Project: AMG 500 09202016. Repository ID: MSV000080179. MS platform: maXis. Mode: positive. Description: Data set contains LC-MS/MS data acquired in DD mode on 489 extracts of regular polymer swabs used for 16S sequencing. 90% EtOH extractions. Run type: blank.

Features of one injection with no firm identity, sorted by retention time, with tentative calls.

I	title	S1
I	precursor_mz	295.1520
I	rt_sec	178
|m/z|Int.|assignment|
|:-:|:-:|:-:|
|95.086|33|C7H11+|
|107.085|23|C8H11+|
|121.064|28|C8H9O+|
|135.115|24||
|153.127|117|C10H17O+|
|154.131|21||
|175.107|46||
|192.098|22||
|213.151|30||
|235.131|209|C12H20NaO3+ loss of C2H4O2|
|236.141|26|C14H20O3+•|
|237.112|34||
|293.131|27||
|295.151|1000|precursor|
//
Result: Tentative composition C14H24NaO5+.
Candidates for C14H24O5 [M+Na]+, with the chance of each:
CC(=O)OC1CC(C(C)(C)O)C(OC(C)=O)CC1C (0.20)
CC(=O)OCC(C)(OC(C)=O)C1CCC(CO)CC1 (in silico) (0.05)
none of these (0.75)

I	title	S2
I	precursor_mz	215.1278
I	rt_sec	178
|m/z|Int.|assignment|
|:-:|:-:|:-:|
|80.054|48||
|93.073|102||
|94.074|47||
|94.121|61||
|95.085|1000|C7H11+|
|109.098|59||
|113.090|57||
|123.080|47|C8H11O+ loss of C3H8O3|
|136.119|127||
|153.124|54||
|155.108|101||
|155.974|57||
|156.136|63||
|170.150|52||
//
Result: Tentative composition C11H19O4+.

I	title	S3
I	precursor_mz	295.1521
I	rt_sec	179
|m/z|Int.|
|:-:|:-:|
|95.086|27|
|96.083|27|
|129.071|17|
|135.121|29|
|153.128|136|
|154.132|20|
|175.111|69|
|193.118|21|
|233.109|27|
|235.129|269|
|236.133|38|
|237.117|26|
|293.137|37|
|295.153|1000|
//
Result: Tentative composition C14H24NaO5+. This scan alone may not settle the call.

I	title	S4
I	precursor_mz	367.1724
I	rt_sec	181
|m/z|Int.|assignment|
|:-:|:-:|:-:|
|107.085|65|C8H11+|
|143.107|86|C8H15O2+|
|147.116|49|C11H15+|
|165.127|58|C11H17O+|
|177.118|47||
|185.024|90||
|213.133|39||
|224.110|39||
|225.147|53||
|247.136|74||
|305.131|50||
|307.153|264|C17H23O5+ loss of H5NaO2|
|365.174|60||
|367.172|1000|precursor|
//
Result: Tentative composition C17H28NaO7+.

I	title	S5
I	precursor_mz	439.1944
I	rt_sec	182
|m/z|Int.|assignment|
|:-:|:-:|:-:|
|85.064|28|C5H9O+|
|89.058|23||
|97.064|30|C6H9O+|
|105.069|30||
|117.067|27||
|119.085|26|C9H11+|
|177.122|26||
|183.131|22||
|259.129|23|C14H20NaO3+|
|319.153|54||
|379.172|198|C18H28NaO7+ loss of C2H4O2|
|380.174|40||
|437.176|74||
|439.193|1000|precursor|
//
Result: Tentative composition C20H32NaO9+.

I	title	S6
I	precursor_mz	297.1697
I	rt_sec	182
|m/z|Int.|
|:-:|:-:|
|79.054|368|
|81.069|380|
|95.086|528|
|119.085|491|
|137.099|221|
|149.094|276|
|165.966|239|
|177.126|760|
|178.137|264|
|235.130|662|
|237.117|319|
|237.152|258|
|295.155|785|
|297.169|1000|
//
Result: Ion C16H25O5+, likely [M+H]+ of C16H24O5; structure open.

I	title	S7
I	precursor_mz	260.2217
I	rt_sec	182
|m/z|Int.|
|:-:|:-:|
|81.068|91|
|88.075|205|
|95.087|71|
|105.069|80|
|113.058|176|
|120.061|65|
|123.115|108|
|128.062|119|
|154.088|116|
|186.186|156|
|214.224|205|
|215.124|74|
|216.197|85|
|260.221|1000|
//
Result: Tentative composition C14H30NO3+.

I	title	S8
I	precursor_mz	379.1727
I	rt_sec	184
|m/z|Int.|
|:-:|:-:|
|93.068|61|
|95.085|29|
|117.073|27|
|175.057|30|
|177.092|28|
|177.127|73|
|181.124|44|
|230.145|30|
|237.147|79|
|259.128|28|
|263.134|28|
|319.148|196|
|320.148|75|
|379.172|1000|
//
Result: Tentative composition C18H28NaO7+.

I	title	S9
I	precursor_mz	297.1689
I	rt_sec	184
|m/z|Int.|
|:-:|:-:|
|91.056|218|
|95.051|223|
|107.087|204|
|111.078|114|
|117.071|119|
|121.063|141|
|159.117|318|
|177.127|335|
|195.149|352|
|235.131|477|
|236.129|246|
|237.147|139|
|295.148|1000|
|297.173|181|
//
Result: Tentative composition C16H25O5+. This scan alone may not settle the call.

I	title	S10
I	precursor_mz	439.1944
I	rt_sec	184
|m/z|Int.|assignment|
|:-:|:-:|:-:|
|93.069|28|C7H9+|
|95.049|35|C6H7O+|
|107.086|28|C8H11+|
|119.085|41|C9H11+|
|131.085|39|C10H11+|
|133.099|43||
|159.114|34||
|177.130|123||
|178.129|34||
|319.153|73||
|379.170|247|C18H28NaO7+ loss of C2H4O2|
|380.184|59|C20H28O7+•|
|437.182|48||
|439.194|1000|precursor|
//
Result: Tentative composition C20H32NaO9+.

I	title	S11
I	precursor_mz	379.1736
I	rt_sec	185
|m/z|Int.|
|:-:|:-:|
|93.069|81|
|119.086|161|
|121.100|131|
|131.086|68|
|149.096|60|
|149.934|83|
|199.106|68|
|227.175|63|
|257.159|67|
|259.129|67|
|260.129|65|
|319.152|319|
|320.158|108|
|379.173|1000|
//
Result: Composition C18H28NaO7+; not identified further. This scan alone may not settle the call.

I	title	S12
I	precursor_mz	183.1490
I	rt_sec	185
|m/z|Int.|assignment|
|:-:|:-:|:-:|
|95.086|139|C7H11+ loss of C3H8N2O|
|113.057|94||
|125.135|87||
|128.985|179||
|131.971|54||
|138.989|45||
|142.965|64||
|146.999|122||
|156.139|1000|C9H18NO+ loss of HCN|
|159.036|61||
|168.095|38||
|183.149|282|precursor|
//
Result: Ion C10H19N2O+, likely [M+H]+ of C10H18N2O; structure open.

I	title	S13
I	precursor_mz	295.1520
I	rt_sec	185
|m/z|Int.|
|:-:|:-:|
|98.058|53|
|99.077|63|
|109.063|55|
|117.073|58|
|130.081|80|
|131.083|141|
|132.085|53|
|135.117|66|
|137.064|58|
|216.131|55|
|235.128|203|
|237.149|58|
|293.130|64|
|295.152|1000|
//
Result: Tentative composition C14H24NaO5+. This scan alone may not settle the call.

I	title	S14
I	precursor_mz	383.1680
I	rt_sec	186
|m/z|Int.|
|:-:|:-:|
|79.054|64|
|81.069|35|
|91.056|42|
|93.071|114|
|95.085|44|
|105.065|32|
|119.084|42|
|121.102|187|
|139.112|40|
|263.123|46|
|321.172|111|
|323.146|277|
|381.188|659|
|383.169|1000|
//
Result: Ion C17H28NaO8+, likely [M+Na]+ of C17H28O8; structure open.

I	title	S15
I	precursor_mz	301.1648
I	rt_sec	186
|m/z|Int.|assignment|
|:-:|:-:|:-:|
|79.054|294|C6H7+|
|81.070|41|C6H9+|
|91.055|36||
|93.069|326|C7H9+|
|94.071|35||
|95.085|85|C7H11+|
|113.057|43||
|121.101|1000|C9H13+|
|122.106|62||
|125.096|35||
|145.104|34||
|161.133|137|C12H17+|
|179.144|98||
|239.162|74|C14H23O3+ loss of CH2O3|
//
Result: Ion C15H25O6+, likely [M+H]+ of C15H24O6; structure open.

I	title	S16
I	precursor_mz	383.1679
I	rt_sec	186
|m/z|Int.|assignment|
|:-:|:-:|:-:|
|79.054|39|C6H7+|
|93.069|127|C7H9+|
|121.100|223|C9H13+|
|161.131|44||
|179.144|47|C12H19O+|
|180.147|23||
|201.122|20||
|279.115|38||
|321.168|150|C16H26NaO5+ loss of CH2O3|
|322.175|26||
|323.144|261|C15H24NaO6+ loss of C2H4O2|
|324.147|32||
|381.187|396||
|383.168|1000|precursor|
//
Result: Ion C17H28NaO8+, likely [M+Na]+ of C17H28O8; structure open.
Candidates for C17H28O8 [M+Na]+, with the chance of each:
4,6,8-triacetyloxynonan-2-yl acetate, CC(=O)OC(C)CC(CC(CC(C)OC(C)=O)OC(C)=O)OC(C)=O (0.25)
[5-acetyloxy-3,3-bis(2-acetyloxyethyl)pentyl] acetate, CC(=O)OCCC(CCOC(C)=O)(CCOC(C)=O)CCOC(C)=O (0.23)
[(2R,3R,4R,5S)-3,4,5-triacetyloxynonan-2-yl] acetate, CCCCC(OC(C)=O)C(OC(C)=O)C(OC(C)=O)C(C)OC(C)=O (0.08)
none of these (0.44)

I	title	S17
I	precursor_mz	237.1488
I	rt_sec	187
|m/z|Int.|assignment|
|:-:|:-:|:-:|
|85.065|143|C5H9O+|
|107.089|90||
|125.094|120||
|131.086|78|C10H11+|
|133.103|101||
|135.116|193|C10H15+|
|144.095|78||
|148.088|92||
|159.118|84||
|177.094|90||
|177.127|1000|C12H17O+ loss of C2H4O2|
|195.113|137||
|213.919|92||
|237.152|230||
//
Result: Ion C14H21O3+, likely [M+H]+ of C14H20O3; structure open.
Candidates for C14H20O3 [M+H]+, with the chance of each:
CC(=O)OC1CCCC2=C(C)C(=O)CCC21C (0.09)
COC1C(=O)CC2(C)CC(=O)C3(C)CCCC123 (0.03)
none of these (0.88)

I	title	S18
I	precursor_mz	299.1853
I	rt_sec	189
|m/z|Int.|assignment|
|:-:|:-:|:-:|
|79.054|536|C6H7+|
|93.070|460|C7H9+|
|95.086|285|C7H11+|
|105.070|241|C8H9+|
|109.101|229|C8H13+|
|119.082|191||
|121.101|1000|C9H13+|
|123.083|193||
|161.133|493|C12H17+|
|177.129|175||
|179.141|438||
|182.116|177||
|256.189|613||
|299.183|243|precursor|
//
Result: Tentative composition C16H27O5+.
Candidates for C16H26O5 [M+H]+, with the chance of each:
CC(=O)OCCCC(=O)C1(C)CC(OC(C)=O)CC1(C)C (0.20)
COC1OC(OC(C)=O)C23OCCC2C(C)CCC3C1C (0.10)
CC(=O)OCCCC12OC1(C)CC(OC(C)=O)CC2(C)C (0.04)
none of these (0.66)

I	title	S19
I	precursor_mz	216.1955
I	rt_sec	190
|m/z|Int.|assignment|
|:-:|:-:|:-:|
|87.046|100||
|97.061|34||
|117.071|43||
|119.089|33||
|156.175|243|C10H22N+ loss of C2H4O2|
|174.186|911|C10H24NO+ loss of C2H2O|
|175.189|77||
|198.187|211||
|216.195|1000|precursor|
//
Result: Ion C12H26NO2+, likely [M+H]+ of C12H25NO2; structure open. This scan alone may not settle the call.
Candidates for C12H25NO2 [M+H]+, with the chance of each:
CC(=O)NCCCCCCCCCCO (in silico) (0.13)
CCCCCCCCN(CCO)C(C)=O (in silico) (0.04)
none of these (0.83)

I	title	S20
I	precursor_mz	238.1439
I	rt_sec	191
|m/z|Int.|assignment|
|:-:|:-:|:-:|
|87.038|26||
|95.072|40||
|95.087|41||
|119.084|41|C9H11+|
|121.091|44||
|134.144|28||
|136.113|71||
|137.098|74||
|148.077|147||
|162.095|36||
|178.123|665|C11H16NO+ loss of C2H4O2|
|179.123|61||
|205.067|27||
|238.143|1000|precursor|
//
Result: Ion C13H20NO3+, likely [M+H]+ of C13H19NO3; structure open. This scan alone may not settle the call.

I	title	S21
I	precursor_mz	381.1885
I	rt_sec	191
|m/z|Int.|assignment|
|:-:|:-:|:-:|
|95.046|29|C4H8NaO+|
|121.100|72||
|139.112|28|C9H15O+|
|143.032|55|C4H8NaO4+|
|145.099|48||
|179.139|30|C10H20NaO+|
|259.133|31|C16H19O3+|
|319.150|56|C16H24NaO5+ loss of C2H6O2|
|321.125|34||
|321.167|295|C16H26NaO5+ loss of C2H4O2|
|322.174|52||
|323.144|108|C15H24NaO6+ loss of C3H6O|
|379.173|90||
|381.189|1000|precursor|
//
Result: Tentative composition C18H30NaO7+.
Candidates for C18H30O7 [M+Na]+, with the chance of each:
Methyl 7alpha-acetoxydeacetylbotryoloate, COC(=O)C1C(C)CC(O)C2C(C)(C)C(OC(C)=O)C(C)(CO)C12O (0.15)
none of these (0.85)

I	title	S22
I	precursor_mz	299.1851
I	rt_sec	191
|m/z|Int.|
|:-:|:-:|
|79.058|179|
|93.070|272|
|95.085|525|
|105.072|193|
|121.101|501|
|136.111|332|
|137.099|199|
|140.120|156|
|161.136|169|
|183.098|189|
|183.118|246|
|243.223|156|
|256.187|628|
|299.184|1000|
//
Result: Tentative composition C16H27O5+.

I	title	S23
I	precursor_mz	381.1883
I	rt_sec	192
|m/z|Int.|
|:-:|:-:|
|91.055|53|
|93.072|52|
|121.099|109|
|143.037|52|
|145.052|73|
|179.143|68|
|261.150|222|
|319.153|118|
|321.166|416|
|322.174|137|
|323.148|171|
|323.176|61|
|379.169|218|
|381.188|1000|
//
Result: Ion C18H30NaO7+, likely [M+Na]+ of C18H30O7; structure open.

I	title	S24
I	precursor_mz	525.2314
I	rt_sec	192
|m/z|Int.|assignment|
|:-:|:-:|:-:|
|81.068|37||
|89.061|65||
|117.069|49|C9H9+|
|128.066|33||
|133.086|58|C6H13O3+|
|145.102|119|C11H13+|
|203.143|48|C14H19O+|
|241.180|118|C14H25O3+|
|345.166|52|C18H26NaO5+|
|405.195|40||
|465.210|313|C22H34NaO9+ loss of C2H4O2|
|466.215|45||
|523.283|111||
|525.230|1000|precursor|
//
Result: Ion C24H38NaO11+, likely [M+Na]+ of C24H38O11; structure open.

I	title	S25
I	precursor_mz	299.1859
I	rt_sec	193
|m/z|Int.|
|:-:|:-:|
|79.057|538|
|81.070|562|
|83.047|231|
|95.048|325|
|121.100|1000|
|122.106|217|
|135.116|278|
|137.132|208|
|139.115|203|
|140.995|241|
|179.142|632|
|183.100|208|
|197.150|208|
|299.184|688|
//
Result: Tentative composition C16H27O5+.

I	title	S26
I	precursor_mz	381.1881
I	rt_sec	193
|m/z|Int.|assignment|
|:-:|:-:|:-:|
|93.070|58|C7H9+|
|119.085|39|C9H11+|
|123.080|39|C8H11O+|
|145.099|49||
|161.129|34||
|179.141|44|C10H20NaO+|
|201.122|56||
|279.122|79|C15H19O5+|
|319.145|62||
|321.166|376|C16H26NaO5+ loss of C2H4O2|
|322.171|93||
|323.148|38||
|379.172|67||
|381.188|1000|precursor|
//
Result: Tentative composition C18H30NaO7+.

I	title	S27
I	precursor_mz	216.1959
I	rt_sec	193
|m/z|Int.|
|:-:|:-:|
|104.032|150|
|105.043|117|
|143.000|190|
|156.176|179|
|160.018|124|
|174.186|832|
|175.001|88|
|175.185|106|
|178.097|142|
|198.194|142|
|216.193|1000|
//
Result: Precursor loses C2H2O to 174.186. Low-mass fragments fit 174.186 C10H24NO+. No formula scored well. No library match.

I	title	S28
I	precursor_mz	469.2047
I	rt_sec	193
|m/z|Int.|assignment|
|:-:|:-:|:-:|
|81.069|31|C6H9+|
|91.054|46|C7H7+|
|93.071|29||
|105.070|78|C8H9+|
|119.084|90|C9H11+|
|147.117|211|C11H15+|
|148.124|26||
|347.183|36||
|407.208|135||
|409.184|246||
|410.186|38||
|466.210|23||
|467.223|342||
|469.204|1000|precursor|
//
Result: Ion C21H34NaO10+, likely [M+Na]+ of C21H34O10; structure open. This ion alone may not settle the call.

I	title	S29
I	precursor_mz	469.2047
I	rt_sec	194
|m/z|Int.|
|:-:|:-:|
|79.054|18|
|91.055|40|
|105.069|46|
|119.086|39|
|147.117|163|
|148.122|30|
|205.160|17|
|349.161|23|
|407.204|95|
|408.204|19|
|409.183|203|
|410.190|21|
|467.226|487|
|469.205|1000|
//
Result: Composition C21H34NaO10+; not identified further. This ion alone may not settle the call.
